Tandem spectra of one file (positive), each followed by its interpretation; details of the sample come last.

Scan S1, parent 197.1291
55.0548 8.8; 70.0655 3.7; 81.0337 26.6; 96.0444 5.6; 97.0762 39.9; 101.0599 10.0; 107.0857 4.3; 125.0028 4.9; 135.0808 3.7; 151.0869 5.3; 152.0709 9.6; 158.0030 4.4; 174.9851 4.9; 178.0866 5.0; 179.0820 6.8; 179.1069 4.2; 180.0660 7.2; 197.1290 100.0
Best ion formula, uncertain: C10H17N2O2+. RT = 0.5 min.
Fragment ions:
197.1290 = precursor
152.0709 = C8H10NO2+ loss of C2H7N
151.0869 = C8H11N2O+ loss of C2H6O
135.0808 = C9H11O+ loss of CH6N2O
107.0857 = C8H11+ loss of C2H6N2O2
101.0599 = C5H9O2+ loss of C5H8N2
97.0762 = C5H9N2+
96.0444 = C5H6NO+
81.0337 = C5H5O+
70.0655 = C4H8N+
55.0548 = C4H7+

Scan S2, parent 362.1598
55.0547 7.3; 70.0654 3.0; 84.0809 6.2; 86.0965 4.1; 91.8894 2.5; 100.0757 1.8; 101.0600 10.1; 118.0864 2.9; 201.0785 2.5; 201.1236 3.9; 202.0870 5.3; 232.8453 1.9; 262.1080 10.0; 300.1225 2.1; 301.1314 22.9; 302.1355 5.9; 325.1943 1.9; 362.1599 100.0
Ion C19H24NO6+, likely [M+H]+ of C19H23NO6; structure open. This scan alone may not settle the call. RT = 0.5 min.
Possible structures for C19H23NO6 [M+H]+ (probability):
0.14 O=C1CCC2(O)C3Cc4ccc(O)c5c4C2(CCN3CC(O)CO)C1O5 (in silico)
0.86 none of these
Fragment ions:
362.1599 = precursor
301.1314 = C17H19NO4+•
262.1080 = C14H16NO4+
202.0870 = C12H12NO2+
201.0785 = C12H11NO2+•
118.0864 = C5H12NO2+
101.0600 = C5H9O2+
100.0757 = C5H10NO+
86.0965 = C5H12N+
84.0809 = C5H10N+
70.0654 = C4H8N+
55.0547 = C4H7+

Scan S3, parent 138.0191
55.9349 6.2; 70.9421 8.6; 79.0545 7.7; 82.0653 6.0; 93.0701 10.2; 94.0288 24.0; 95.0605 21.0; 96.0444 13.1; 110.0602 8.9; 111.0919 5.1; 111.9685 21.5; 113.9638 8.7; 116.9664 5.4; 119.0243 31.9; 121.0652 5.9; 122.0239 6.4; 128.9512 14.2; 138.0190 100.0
Mass differences fit CO2 to 94.0288. By mass alone: 94.0288 C5H4NO+. RT = 0.5 min

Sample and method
Source: Homo sapiens
Acquired on: Q Exactive
Preparation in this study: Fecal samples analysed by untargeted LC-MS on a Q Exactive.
Material: feces
Clinical group: inflammatory bowel disease
Study: IBD Stool Samples Metabolomics
Accession: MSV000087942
